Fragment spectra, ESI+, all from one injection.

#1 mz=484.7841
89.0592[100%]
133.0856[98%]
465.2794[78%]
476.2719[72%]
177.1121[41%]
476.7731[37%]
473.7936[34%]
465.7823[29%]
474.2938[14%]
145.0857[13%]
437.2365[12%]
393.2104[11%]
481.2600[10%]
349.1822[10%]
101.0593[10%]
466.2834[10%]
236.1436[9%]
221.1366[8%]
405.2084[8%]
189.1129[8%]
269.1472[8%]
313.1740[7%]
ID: Low-mass fragments fit 145.0857 C7H13O3+, 101.0593 C5H9O2+, 89.0592 C4H9O2+. RT 3.1 min.

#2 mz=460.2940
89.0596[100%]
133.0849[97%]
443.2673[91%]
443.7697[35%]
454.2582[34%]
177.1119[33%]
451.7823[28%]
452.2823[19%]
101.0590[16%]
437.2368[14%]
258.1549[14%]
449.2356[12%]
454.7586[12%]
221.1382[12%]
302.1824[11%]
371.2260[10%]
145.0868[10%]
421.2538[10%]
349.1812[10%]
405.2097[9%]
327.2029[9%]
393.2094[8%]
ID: Neutral losses: NH3 to 443.2673. Low-mass fragments fit 89.0596 C4H9O2+. RT 3.1 min.

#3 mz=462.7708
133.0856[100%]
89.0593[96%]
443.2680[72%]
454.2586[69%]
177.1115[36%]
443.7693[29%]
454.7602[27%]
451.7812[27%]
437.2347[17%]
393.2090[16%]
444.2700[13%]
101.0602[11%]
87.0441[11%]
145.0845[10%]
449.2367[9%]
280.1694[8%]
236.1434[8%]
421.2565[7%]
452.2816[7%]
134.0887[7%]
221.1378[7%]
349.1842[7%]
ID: Low-mass fragments fit 89.0593 C4H9O2+, 87.0441 C4H7O2+. RT 3.1 min.
